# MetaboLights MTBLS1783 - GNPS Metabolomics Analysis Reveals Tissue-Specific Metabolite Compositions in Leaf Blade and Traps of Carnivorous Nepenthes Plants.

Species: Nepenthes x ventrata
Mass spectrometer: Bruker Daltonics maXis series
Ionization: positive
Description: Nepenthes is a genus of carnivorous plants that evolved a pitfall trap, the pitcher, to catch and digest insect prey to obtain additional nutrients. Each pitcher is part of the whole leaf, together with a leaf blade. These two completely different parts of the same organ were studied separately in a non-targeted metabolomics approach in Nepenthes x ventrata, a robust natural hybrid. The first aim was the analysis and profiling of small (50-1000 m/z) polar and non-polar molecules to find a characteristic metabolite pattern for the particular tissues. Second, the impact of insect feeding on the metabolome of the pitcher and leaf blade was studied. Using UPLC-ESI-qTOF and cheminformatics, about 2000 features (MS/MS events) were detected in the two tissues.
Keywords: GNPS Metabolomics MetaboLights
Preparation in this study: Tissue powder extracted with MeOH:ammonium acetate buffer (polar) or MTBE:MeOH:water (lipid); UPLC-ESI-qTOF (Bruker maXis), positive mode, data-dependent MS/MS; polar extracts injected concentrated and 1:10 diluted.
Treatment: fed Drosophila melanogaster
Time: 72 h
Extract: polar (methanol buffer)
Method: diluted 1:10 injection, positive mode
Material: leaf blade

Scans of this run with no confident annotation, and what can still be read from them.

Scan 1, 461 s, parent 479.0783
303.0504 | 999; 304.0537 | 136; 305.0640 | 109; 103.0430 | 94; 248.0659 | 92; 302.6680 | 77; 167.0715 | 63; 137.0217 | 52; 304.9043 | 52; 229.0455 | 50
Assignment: [M+H]+ of C21H18O13; probably Quercetin-3-O-glucuronide, O=C(O)C1OC(Oc2c(-c3ccc(O)c(O)c3)oc3cc(O)cc(O)c3c2=O)C(O)C(O)C1O or a near isomer. Class: Flavonoids. This scan alone may not settle the call. Estimated probability 0.80.
Assigned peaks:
303.0504: C15H11O7+ loss of C6H8O6
305.0640: C15H13O7+ loss of C6H6O6
Chance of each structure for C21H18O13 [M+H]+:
0.80 Quercetin-3-O-glucuronide, O=C(O)C1OC(Oc2c(-c3ccc(O)c(O)c3)oc3cc(O)cc(O)c3c2=O)C(O)C(O)C1O
0.20 something else

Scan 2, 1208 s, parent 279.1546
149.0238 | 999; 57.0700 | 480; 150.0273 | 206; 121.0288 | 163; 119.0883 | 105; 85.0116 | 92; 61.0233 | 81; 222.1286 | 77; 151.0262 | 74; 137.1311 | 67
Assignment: The ion is C14H24NaO4+. This scan alone may not settle the call.

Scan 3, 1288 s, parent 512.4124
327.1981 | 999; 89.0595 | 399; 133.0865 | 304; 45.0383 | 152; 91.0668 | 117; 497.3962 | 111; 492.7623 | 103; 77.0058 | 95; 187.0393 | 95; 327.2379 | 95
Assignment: Ion C26H58NO8+, likely [M+NH4]+ of C26H54O8; structure open. Estimated probability 0.71.
Assigned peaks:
89.0595: C4H9O2+
133.0865: C6H13O3+
327.1981: C14H31O8+ loss of C12H27N
Chance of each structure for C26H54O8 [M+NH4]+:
0.39 Dodecylheptaglycol, CCCCCCCCCCCCOCCOCCOCCOCCOCCOCCOCCO
0.61 something else

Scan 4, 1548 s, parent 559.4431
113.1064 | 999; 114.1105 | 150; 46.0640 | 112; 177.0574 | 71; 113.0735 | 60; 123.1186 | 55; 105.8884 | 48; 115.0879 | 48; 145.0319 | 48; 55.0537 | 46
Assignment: Low-mass fragments fit 113.1064 C6H13N2+, 46.0640 C2H8N+.

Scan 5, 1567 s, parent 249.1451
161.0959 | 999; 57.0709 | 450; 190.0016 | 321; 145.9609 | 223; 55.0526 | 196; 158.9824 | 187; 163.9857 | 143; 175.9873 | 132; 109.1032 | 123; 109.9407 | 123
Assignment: Tentative composition C13H22NaO3+. Estimated probability 0.53.
Assigned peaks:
57.0709: C4H9+ loss of C9H13NaO3
161.0959: C11H13O+ loss of C2H9NaO2
Chance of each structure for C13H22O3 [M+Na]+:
0.14 2-methyl-2-(2-propanoylcyclohexyl)propanoic acid, CCC(=O)C1CCCCC1C(C)(C)C(=O)O
0.86 something else

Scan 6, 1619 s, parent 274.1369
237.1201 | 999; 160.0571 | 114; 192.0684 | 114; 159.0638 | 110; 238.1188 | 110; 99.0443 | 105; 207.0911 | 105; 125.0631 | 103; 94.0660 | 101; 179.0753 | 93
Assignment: Low-mass fragments fit 94.0660 C6H8N+.
